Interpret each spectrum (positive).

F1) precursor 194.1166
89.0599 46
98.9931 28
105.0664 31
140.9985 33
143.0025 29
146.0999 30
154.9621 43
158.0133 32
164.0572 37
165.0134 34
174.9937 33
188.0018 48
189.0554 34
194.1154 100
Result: Ion C11H16NO2+, likely [M+H]+ of C11H15NO2; structure open. Some main peaks are unassigned, so the spectrum may be mixed. It comes off at 288 s.

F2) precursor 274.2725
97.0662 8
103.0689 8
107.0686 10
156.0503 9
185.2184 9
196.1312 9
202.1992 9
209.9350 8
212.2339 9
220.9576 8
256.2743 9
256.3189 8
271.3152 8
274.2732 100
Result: Tentative composition C16H36NO2+. It comes off at 289 s.

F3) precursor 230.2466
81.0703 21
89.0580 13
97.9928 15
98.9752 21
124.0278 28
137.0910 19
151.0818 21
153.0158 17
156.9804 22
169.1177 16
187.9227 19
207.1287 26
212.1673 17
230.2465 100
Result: Tentative composition C14H32NO+. Some main peaks are unassigned, so the spectrum may be mixed. It comes off at 289 s.

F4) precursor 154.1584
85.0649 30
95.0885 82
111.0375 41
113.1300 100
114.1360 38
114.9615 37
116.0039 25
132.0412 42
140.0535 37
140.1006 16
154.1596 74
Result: Ion formula C10H20N+; adduct and structure open. A better scan would help confirm this. Some main peaks are unassigned, so the spectrum may be mixed. It comes off at 289 s.

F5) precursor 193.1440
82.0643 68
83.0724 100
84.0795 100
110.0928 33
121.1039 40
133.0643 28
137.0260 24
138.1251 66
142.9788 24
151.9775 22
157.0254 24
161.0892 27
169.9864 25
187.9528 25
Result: By mass alone: 84.0795 C5H10N+, 82.0643 C5H8N+. It comes off at 291 s.

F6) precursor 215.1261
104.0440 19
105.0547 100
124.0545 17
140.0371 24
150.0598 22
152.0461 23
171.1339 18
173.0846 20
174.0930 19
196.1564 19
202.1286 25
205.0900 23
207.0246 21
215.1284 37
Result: Formula candidates: C11H19O4+, score 0.15. By mass alone: 105.0547 C4H9O3+. It comes off at 291 s.

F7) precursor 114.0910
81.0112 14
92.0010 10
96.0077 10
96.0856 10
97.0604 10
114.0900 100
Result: Ion formula C6H12NO+; adduct and structure open. It comes off at 292 s.

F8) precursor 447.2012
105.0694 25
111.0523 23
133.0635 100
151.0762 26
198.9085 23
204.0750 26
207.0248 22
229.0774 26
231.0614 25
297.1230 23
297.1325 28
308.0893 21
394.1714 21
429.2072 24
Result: By mass alone: 105.0694 C8H9+. It comes off at 293 s.

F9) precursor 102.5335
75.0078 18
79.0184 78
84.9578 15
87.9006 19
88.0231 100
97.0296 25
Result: Unassigned. It comes off at 299 s.

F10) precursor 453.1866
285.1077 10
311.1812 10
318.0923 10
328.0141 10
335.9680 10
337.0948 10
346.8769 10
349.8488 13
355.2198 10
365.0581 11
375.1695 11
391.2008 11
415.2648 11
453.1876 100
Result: Tentative composition C24H30NaO7+. Another ion of the same compound would help confirm this. It comes off at 306 s.

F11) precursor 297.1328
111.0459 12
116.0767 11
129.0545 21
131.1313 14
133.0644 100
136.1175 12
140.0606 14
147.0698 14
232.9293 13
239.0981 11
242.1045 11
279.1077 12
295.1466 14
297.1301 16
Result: Tentative composition C15H21O6+. Some main peaks are unassigned, so the spectrum may be mixed. It comes off at 307 s.

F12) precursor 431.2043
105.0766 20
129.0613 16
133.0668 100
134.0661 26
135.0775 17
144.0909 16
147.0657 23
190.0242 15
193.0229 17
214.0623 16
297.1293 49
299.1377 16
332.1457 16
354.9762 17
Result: Tentative composition C24H31O7+. A better scan would help confirm this. Some main peaks are unassigned, so the spectrum may be mixed. It comes off at 315 s.

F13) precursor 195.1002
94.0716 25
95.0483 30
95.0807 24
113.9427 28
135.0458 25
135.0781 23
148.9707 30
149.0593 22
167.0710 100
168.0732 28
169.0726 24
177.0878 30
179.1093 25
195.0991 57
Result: Neutral losses: C2H6O to 149.0593, C2H4O2 to 135.0781. It comes off at 320 s.

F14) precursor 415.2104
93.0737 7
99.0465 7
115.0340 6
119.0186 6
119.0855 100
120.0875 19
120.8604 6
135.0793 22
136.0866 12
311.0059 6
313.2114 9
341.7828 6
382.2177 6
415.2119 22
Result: Ion C24H31O6+, likely [M+H]+ of C24H30O6; structure open. Estimated probability 0.79. It comes off at 323 s.
Peak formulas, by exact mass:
  415.2119 C24H31O6+ precursor
  135.0793 C9H11O+
  119.0855 C9H11+

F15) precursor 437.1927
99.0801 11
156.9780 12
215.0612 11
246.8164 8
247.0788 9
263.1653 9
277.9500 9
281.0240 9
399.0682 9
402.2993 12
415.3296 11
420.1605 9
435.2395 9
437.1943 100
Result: Ion formula C24H30NaO6+; adduct and structure open. Another ion of the same compound would help confirm this. It comes off at 324 s.

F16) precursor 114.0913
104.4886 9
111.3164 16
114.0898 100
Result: Ion formula C6H12NO+; adduct and structure open. A better scan would help confirm this. It comes off at 326 s.

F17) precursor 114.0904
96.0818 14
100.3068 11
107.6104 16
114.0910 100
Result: Ion formula C6H12NO+; adduct and structure open. A better scan would help confirm this. It comes off at 330 s.

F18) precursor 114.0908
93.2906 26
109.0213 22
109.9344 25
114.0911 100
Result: Ion formula C6H12NO+; adduct and structure open. A better scan would help confirm this. It comes off at 344 s.

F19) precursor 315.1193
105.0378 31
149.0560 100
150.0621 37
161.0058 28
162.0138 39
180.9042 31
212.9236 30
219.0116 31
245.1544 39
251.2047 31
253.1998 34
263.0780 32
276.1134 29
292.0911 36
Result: Tentative composition C18H19O5+. A better scan would help confirm this. Some main peaks are unassigned, so the spectrum may be mixed. It comes off at 345 s.

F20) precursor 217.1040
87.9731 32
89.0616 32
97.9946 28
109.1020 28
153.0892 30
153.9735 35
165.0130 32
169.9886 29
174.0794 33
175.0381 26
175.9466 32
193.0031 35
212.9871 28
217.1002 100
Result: Neutral losses: CH2O2 + H2O to 153.0892. It comes off at 354 s.

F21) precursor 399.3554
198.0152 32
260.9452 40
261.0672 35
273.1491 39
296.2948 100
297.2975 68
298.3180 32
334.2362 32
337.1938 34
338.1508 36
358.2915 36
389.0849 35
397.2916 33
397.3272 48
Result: Ion formula C23H47N2O3+; adduct and structure open. A better scan would help confirm this. Some main peaks are unassigned, so the spectrum may be mixed. It comes off at 358 s.

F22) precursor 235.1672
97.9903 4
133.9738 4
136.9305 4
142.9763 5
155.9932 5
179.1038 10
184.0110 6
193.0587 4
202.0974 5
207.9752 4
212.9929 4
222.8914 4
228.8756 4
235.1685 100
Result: Tentative composition C15H23O2+. A better scan would help confirm this. It comes off at 363 s.

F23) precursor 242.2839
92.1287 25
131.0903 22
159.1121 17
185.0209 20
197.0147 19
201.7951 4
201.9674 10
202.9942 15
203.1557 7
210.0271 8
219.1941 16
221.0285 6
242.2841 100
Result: Tentative composition C16H36N+. It comes off at 363 s.

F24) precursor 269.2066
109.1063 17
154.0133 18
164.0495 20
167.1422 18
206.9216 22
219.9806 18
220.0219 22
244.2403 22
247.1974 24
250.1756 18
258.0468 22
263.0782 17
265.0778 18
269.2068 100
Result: Tentative composition C14H30NaO3+. Another ion of the same compound would help confirm this. Some main peaks are unassigned, so the spectrum may be mixed. It comes off at 363 s.

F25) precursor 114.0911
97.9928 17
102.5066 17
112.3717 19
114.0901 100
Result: Ion formula C6H12NO+; adduct and structure open. A better scan would help confirm this. It comes off at 364 s.

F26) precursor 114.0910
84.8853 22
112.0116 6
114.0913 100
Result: Tentative composition C6H12NO+. A better scan would help confirm this. It comes off at 378 s.

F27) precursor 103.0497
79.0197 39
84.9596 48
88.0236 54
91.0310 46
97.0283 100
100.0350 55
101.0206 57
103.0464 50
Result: Tentative composition C3H7N2O2+. A better scan would help confirm this. Some main peaks are unassigned, so the spectrum may be mixed. It comes off at 382 s.

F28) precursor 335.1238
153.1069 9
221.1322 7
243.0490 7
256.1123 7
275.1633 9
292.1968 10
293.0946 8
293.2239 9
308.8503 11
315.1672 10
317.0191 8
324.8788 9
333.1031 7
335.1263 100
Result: Ion formula C19H20NaO4+; adduct and structure open. Another ion of the same compound would help confirm this. It comes off at 384 s.

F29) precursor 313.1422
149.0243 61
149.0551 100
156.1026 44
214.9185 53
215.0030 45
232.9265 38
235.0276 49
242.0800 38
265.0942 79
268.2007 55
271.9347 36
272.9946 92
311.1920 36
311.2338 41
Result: Ion formula C19H21O4+; adduct and structure open. A better scan would help confirm this. Some main peaks are unassigned, so the spectrum may be mixed. It comes off at 386 s.

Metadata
Sample origin: Homo sapiens
Acquired on: maXis
Extract: ethanol-water (1:1)
Method: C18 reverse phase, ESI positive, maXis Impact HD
Material: skin swab, pinky finger
Dataset: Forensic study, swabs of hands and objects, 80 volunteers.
Tags: Forensic, Objects, Human habitat, Hands, Skin, Swab
